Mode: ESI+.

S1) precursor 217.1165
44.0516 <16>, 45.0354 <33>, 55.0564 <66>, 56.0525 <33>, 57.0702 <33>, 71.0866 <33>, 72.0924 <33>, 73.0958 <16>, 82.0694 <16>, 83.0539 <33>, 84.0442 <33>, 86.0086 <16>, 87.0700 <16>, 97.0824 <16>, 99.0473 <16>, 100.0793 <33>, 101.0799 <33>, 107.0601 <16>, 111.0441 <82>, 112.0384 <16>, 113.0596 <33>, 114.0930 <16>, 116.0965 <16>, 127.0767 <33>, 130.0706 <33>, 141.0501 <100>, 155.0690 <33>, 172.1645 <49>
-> Fragments with one fitting formula: 57.0702 C4H9+. No confident formula. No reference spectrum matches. RT 1.3 min.

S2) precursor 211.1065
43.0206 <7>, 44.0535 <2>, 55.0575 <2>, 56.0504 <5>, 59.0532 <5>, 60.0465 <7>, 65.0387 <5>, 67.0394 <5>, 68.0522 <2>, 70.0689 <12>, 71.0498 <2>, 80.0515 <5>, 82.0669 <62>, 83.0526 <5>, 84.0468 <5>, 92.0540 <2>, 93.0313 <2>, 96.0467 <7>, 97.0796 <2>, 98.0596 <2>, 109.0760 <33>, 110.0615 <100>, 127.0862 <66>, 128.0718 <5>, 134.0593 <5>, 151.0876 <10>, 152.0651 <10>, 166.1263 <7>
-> Ion formula probably C10H15N2O3+. This spectrum alone may not be enough to confirm it. RT 1.2 min.

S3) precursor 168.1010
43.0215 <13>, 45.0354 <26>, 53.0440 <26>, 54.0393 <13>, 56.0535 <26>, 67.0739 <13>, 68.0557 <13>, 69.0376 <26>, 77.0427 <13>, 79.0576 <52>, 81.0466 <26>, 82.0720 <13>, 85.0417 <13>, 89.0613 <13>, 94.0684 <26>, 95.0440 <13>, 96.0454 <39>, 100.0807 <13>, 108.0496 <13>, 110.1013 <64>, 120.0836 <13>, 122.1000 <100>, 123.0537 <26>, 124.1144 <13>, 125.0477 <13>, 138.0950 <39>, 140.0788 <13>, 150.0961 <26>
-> Ion formula probably C9H14NO2+. Much of the strong signal is not assigned to this ion. RT 1.3 min.

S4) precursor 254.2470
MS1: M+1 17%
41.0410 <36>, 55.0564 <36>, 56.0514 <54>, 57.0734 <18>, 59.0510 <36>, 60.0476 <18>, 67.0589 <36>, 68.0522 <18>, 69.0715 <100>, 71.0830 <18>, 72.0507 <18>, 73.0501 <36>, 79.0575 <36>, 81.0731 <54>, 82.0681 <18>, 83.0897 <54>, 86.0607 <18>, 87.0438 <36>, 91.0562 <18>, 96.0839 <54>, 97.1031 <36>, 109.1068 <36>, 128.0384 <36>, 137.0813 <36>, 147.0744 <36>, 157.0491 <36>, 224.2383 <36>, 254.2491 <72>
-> Mass differences fit CH2O to 224.2383. Ion formula probably C16H32NO+. Much of the strong signal is not assigned to this ion. RT 1.3 min.

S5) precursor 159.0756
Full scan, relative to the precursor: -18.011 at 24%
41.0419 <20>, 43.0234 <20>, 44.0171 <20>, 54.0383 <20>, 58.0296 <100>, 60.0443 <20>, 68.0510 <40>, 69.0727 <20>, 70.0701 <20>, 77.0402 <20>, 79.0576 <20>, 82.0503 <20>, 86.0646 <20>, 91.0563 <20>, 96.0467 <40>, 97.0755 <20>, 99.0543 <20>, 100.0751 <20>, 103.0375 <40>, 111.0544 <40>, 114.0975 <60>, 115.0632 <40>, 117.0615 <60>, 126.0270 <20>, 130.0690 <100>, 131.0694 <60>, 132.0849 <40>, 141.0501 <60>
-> Ion formula probably C6H11N2O3+. This spectrum alone may not be enough to confirm it. Much of the strong signal is not assigned to this ion. RT 1.2 min.

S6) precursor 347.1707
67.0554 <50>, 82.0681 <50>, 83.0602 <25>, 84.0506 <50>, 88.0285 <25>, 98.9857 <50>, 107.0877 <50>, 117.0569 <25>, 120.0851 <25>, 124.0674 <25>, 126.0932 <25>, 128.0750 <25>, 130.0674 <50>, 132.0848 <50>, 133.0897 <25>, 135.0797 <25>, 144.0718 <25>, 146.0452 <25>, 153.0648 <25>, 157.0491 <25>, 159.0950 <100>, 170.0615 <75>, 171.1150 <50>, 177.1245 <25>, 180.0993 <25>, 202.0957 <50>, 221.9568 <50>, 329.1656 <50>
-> Mass differences fit H2O to 329.1656. Fragments with one fitting formula: 107.0877 C8H11+, 67.0554 C5H7+. No confident formula. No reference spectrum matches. RT 1.3 min.

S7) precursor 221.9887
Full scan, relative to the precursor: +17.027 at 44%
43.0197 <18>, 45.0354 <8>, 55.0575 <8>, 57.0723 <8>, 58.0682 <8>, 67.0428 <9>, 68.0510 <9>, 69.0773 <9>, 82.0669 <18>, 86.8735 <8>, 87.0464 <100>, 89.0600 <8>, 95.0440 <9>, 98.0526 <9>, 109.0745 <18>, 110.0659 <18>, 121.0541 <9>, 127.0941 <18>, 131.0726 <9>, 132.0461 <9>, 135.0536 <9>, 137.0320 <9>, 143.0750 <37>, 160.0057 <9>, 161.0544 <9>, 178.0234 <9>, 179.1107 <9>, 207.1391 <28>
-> No confident formula. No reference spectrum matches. RT 1.2 min.

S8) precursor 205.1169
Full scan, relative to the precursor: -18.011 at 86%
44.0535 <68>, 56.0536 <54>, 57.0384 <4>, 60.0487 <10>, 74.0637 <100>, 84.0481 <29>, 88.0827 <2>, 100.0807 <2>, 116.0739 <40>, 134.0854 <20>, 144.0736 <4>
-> Ion formula probably C8H17N2O4+. This spectrum alone may not be enough to confirm it. Much of the strong signal is not assigned to this ion. RT 1.2 min.

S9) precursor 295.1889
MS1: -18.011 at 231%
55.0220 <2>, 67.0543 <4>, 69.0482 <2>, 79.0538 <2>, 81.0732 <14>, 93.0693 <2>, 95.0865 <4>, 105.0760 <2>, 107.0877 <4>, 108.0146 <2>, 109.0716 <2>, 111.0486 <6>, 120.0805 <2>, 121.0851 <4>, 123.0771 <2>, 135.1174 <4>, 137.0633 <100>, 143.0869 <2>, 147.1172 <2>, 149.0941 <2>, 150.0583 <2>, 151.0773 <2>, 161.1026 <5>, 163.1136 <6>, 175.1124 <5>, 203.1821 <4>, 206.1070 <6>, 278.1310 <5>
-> Ion formula probably C17H27O4+. Another ion of the same compound would help confirm this. Much of the strong signal is not assigned to this ion. RT 1.2 min.

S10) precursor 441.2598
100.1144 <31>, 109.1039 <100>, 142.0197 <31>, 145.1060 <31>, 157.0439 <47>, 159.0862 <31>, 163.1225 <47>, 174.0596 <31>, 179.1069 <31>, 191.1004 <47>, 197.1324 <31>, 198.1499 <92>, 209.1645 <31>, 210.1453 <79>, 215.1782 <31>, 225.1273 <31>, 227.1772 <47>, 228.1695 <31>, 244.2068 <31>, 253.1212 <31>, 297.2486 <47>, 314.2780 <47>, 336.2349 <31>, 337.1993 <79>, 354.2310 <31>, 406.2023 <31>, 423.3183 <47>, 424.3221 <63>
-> Fragments with one fitting formula: 100.1144 C6H14N+. No confident formula. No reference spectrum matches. RT 1.3 min.

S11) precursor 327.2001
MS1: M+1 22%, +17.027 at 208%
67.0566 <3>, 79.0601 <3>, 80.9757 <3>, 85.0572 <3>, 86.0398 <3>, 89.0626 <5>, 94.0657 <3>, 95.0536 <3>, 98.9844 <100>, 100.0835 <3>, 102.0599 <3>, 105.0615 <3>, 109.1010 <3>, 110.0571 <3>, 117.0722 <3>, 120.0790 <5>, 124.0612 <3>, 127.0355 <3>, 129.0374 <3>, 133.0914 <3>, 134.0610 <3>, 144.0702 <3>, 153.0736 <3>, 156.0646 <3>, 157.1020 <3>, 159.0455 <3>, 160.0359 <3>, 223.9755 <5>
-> Ion formula C14H31O8+; adduct and structure open. Another ion of the same compound would help confirm this. Much of the strong signal is not assigned to this ion. RT 1.3 min.

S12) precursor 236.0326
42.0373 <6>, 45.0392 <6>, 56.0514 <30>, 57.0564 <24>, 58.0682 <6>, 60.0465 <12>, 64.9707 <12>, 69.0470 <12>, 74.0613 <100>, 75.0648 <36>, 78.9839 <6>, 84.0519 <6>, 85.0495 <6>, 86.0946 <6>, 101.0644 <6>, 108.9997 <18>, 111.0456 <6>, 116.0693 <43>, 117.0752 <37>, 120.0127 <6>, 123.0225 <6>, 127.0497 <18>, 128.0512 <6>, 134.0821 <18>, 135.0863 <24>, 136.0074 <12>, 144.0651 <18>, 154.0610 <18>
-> Fragments with one fitting formula: 74.0613 C3H8NO+, 56.0514 C3H6N+. No confident formula. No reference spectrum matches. RT 1.3 min.

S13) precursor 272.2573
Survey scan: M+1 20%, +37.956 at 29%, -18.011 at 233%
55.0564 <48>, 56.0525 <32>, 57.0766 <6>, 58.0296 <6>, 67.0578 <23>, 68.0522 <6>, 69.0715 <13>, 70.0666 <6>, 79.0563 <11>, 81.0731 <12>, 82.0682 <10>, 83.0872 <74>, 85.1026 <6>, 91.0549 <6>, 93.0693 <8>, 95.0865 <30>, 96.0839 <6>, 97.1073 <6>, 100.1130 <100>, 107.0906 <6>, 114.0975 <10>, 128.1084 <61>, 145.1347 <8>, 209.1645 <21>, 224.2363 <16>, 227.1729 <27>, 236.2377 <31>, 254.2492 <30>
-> Mass differences fit H2O to 254.2492, 2 H2O to 236.2377. C16H34NO2+; most likely C16H33NO2 as [M+H]+. No structure assigned. RT 1.3 min.

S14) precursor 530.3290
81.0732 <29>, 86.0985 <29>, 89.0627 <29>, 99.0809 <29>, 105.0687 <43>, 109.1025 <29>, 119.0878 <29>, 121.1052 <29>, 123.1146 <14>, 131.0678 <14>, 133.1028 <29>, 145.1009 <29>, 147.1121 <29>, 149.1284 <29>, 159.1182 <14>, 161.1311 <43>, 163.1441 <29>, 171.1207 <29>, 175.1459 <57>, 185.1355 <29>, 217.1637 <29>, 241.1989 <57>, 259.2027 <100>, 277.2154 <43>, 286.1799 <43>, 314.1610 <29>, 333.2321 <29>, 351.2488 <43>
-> Fragments with one fitting formula: 163.1441 C7H19N2O2+, 159.1182 C12H15+, 149.1284 C6H17N2O2+, 133.1028 C10H13+, 109.1025 C8H13+, 86.0985 C5H12N+. No confident formula. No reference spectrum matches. RT 1.2 min.

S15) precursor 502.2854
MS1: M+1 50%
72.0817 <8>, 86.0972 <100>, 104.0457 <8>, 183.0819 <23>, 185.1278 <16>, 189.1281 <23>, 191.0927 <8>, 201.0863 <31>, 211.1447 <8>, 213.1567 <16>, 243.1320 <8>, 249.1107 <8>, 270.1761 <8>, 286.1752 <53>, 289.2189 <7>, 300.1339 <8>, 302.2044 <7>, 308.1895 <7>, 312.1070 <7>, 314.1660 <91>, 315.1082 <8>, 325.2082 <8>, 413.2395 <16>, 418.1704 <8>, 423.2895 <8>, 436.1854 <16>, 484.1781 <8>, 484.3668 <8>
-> Fragments with one fitting formula: 86.0972 C5H12N+, 72.0817 C4H10N+. No confident formula. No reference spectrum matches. RT 1.2 min.

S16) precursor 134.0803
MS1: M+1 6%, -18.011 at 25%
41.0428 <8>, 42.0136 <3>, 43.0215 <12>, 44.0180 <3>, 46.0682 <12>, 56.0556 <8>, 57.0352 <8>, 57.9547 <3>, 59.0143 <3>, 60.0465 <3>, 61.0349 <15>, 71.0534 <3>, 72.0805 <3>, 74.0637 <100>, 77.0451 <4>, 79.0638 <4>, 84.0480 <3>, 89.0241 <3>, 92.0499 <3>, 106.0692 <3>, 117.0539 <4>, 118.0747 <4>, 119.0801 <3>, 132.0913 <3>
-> Ion formula probably C5H12NO3+. Much of the strong signal is not assigned to this ion. RT 1.3 min.

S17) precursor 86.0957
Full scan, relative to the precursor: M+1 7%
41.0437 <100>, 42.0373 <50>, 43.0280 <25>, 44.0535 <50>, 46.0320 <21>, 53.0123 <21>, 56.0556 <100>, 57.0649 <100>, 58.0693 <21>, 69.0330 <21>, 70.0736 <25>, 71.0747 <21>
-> Ion formula probably C5H12N+. Much of the strong signal is not assigned to this ion. RT 1.2 min.

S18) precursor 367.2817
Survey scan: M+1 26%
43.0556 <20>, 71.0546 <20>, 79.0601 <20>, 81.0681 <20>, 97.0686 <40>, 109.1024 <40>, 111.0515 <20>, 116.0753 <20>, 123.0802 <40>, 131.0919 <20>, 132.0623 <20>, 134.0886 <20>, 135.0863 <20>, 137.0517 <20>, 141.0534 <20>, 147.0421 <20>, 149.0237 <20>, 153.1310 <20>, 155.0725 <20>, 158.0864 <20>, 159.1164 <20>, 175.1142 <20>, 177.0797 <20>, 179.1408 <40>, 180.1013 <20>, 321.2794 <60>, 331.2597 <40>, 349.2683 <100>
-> Mass differences fit CH2O2 to 321.2794. Fragments with one fitting formula: 109.1024 C8H13+, 43.0556 C3H7+. No confident formula. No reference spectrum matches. RT 1.3 min.

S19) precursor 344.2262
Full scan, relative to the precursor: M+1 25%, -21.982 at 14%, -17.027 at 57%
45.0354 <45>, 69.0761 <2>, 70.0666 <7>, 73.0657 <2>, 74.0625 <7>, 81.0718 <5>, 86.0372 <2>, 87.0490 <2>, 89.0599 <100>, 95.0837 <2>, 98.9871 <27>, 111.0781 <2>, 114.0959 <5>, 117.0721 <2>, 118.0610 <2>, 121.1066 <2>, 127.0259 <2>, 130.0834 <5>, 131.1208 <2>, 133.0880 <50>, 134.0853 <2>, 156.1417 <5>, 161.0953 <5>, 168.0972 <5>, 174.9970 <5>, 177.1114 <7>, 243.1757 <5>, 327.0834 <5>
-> [M+NH4]+ of C14H30O8, probably heptaethylene glycol, OCCOCCOCCOCCOCCOCCOCCO. Likely class: Organooxygen compounds. RT 1.3 min.
Candidates for C14H30O8 [M+NH4]+, with the chance of each: heptaethylene glycol, OCCOCCOCCOCCOCCOCCOCCO 0.84 | not listed 0.16

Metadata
Species: Haliotis discus hannai
MS platform: ABI Sciex 5600 TripleTOF
Sample: treatment: 31 °C acute heat for 3 hours; acclimation: 30 °C for 62 days; material: hepatopancreas; method: positive ion mode, HILIC; chromatography: HILIC; Acquity UPLC BEH Amide (100 x 2.1mm, 1.7µm); heat exposure: group H exposure to 31°C for 3hours
Project: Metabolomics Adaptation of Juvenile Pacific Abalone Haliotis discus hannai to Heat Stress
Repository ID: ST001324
